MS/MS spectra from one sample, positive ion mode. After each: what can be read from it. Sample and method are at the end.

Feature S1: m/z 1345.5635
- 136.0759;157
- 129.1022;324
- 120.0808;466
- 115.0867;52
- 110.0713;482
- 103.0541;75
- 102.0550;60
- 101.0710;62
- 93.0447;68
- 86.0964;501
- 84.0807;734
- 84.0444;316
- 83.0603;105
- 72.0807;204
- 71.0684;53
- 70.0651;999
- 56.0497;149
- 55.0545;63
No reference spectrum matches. No confident formula. Small ions: 136.0759 C8H10NO+, 129.1022 C6H13N2O+, 120.0808 C8H10N+, 115.0867 C5H11N2O+, 110.0713 C5H8N3+, 103.0541 C8H7+, 102.0550 C4H8NO2+, 101.0710 C4H9N2O+, 93.0447 C5H5N2+, 86.0964 C5H12N+, 84.0807 C5H10N+, 84.0444 C4H6NO+, 83.0603 C4H7N2+, 72.0807 C4H10N+, 70.0651 C4H8N+, 56.0497 C3H6N+, 55.0545 C4H7+. Often a marker: 136.0759 (tyrosine immonium), 120.0808 (phenylalanine immonium), 110.0713 (histidine immonium); isomers are possible. Elutes at 4.8 min.

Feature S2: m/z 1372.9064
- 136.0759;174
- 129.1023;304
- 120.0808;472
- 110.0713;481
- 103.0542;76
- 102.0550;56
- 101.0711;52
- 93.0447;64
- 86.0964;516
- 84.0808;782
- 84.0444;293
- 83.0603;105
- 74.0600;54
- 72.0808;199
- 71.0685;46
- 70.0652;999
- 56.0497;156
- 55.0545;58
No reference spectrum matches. No confident formula. Small ions: 136.0759 C8H10NO+, 129.1023 C6H13N2O+, 120.0808 C8H10N+, 110.0713 C5H8N3+, 103.0542 C8H7+, 102.0550 C4H8NO2+, 101.0711 C4H9N2O+, 93.0447 C5H5N2+, 86.0964 C5H12N+, 84.0808 C5H10N+, 84.0444 C4H6NO+, 83.0603 C4H7N2+, 74.0600 C3H8NO+, 72.0808 C4H10N+, 70.0652 C4H8N+, 56.0497 C3H6N+, 55.0545 C4H7+. Often a marker: 136.0759 (tyrosine immonium), 120.0808 (phenylalanine immonium), 110.0713 (histidine immonium); isomers are possible. Elutes at 4.8 min.

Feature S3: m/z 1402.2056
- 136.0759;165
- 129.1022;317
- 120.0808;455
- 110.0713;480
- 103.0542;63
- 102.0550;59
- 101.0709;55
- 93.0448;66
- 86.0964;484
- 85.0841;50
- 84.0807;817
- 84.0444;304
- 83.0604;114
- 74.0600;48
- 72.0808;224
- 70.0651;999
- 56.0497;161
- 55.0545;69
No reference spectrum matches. No confident formula. Small ions: 136.0759 C8H10NO+, 129.1022 C6H13N2O+, 120.0808 C8H10N+, 110.0713 C5H8N3+, 103.0542 C8H7+, 102.0550 C4H8NO2+, 101.0709 C4H9N2O+, 93.0448 C5H5N2+, 86.0964 C5H12N+, 84.0807 C5H10N+, 84.0444 C4H6NO+, 83.0604 C4H7N2+, 72.0808 C4H10N+, 70.0651 C4H8N+, 56.0497 C3H6N+, 55.0545 C4H7+. Often a marker: 136.0759 (tyrosine immonium), 120.0808 (phenylalanine immonium), 110.0713 (histidine immonium); isomers are possible. Elutes at 4.8 min.

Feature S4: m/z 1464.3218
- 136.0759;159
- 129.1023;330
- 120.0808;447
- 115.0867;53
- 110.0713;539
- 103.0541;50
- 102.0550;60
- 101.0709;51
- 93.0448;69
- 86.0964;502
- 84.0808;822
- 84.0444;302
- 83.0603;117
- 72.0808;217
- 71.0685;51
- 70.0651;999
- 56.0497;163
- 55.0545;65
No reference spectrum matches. No confident formula. Small ions: 136.0759 C8H10NO+, 129.1023 C6H13N2O+, 120.0808 C8H10N+, 115.0867 C5H11N2O+, 110.0713 C5H8N3+, 103.0541 C8H7+, 102.0550 C4H8NO2+, 101.0709 C4H9N2O+, 93.0448 C5H5N2+, 86.0964 C5H12N+, 84.0808 C5H10N+, 84.0444 C4H6NO+, 83.0603 C4H7N2+, 72.0808 C4H10N+, 70.0651 C4H8N+, 56.0497 C3H6N+, 55.0545 C4H7+. Often a marker: 136.0759 (tyrosine immonium), 120.0808 (phenylalanine immonium), 110.0713 (histidine immonium); isomers are possible. Elutes at 4.8 min.

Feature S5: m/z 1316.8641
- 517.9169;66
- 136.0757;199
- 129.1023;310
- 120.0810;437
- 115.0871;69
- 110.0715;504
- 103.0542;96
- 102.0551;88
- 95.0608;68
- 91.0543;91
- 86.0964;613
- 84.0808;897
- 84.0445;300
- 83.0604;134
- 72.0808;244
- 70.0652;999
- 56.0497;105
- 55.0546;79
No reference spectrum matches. No confident formula. Small ions: 136.0757 C8H10NO+, 129.1023 C6H13N2O+, 120.0810 C8H10N+, 115.0871 C5H11N2O+, 110.0715 C5H8N3+, 103.0542 C8H7+, 102.0551 C4H8NO2+, 95.0608 C5H7N2+, 91.0543 C7H7+, 86.0964 C5H12N+, 84.0808 C5H10N+, 84.0445 C4H6NO+, 83.0604 C4H7N2+, 72.0808 C4H10N+, 70.0652 C4H8N+, 56.0497 C3H6N+, 55.0546 C4H7+. Often a marker: 136.0757 (tyrosine immonium), 120.0810 (phenylalanine immonium), 110.0715 (histidine immonium); isomers are possible. Elutes at 4.8 min.

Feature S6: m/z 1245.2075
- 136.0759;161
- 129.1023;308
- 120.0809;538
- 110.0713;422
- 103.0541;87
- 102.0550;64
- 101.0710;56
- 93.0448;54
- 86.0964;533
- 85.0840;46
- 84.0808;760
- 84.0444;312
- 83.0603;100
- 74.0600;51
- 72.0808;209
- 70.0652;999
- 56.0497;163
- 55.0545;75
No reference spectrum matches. No confident formula. Small ions: 136.0759 C8H10NO+, 129.1023 C6H13N2O+, 120.0809 C8H10N+, 110.0713 C5H8N3+, 103.0541 C8H7+, 102.0550 C4H8NO2+, 101.0710 C4H9N2O+, 93.0448 C5H5N2+, 86.0964 C5H12N+, 84.0808 C5H10N+, 84.0444 C4H6NO+, 83.0603 C4H7N2+, 74.0600 C3H8NO+, 72.0808 C4H10N+, 70.0652 C4H8N+, 56.0497 C3H6N+, 55.0545 C4H7+. Often a marker: 136.0759 (tyrosine immonium), 120.0809 (phenylalanine immonium), 110.0713 (histidine immonium); isomers are possible. Elutes at 4.7 min.

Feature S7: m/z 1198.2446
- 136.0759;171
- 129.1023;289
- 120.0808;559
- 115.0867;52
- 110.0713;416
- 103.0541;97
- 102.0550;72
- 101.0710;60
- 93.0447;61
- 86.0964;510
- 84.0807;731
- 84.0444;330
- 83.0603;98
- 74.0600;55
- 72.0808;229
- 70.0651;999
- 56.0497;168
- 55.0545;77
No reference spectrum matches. No confident formula. Small ions: 136.0759 C8H10NO+, 129.1023 C6H13N2O+, 120.0808 C8H10N+, 115.0867 C5H11N2O+, 110.0713 C5H8N3+, 103.0541 C8H7+, 102.0550 C4H8NO2+, 101.0710 C4H9N2O+, 93.0447 C5H5N2+, 86.0964 C5H12N+, 84.0807 C5H10N+, 84.0444 C4H6NO+, 83.0603 C4H7N2+, 74.0600 C3H8NO+, 72.0808 C4H10N+, 70.0651 C4H8N+, 56.0497 C3H6N+, 55.0545 C4H7+. Often a marker: 136.0759 (tyrosine immonium), 120.0808 (phenylalanine immonium), 110.0713 (histidine immonium); isomers are possible. Elutes at 4.8 min.

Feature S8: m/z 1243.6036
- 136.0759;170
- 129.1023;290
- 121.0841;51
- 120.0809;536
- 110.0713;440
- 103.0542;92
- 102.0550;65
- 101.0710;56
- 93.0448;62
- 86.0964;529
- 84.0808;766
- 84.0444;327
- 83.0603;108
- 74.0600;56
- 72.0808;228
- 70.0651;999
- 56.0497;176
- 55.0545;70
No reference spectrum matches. No confident formula. Small ions: 136.0759 C8H10NO+, 129.1023 C6H13N2O+, 120.0809 C8H10N+, 110.0713 C5H8N3+, 103.0542 C8H7+, 102.0550 C4H8NO2+, 101.0710 C4H9N2O+, 93.0448 C5H5N2+, 86.0964 C5H12N+, 84.0808 C5H10N+, 84.0444 C4H6NO+, 83.0603 C4H7N2+, 74.0600 C3H8NO+, 72.0808 C4H10N+, 70.0651 C4H8N+, 56.0497 C3H6N+, 55.0545 C4H7+. Often a marker: 136.0759 (tyrosine immonium), 120.0809 (phenylalanine immonium), 110.0713 (histidine immonium); isomers are possible. Elutes at 4.8 min.

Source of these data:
Source: Mus musculus
Mass spectrometer: Q Exactive
Preparation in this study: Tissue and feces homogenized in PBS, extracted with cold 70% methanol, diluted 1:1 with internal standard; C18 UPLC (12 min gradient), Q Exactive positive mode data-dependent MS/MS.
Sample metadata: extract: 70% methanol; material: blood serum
Dataset: BAAT knockout mouse metabolome
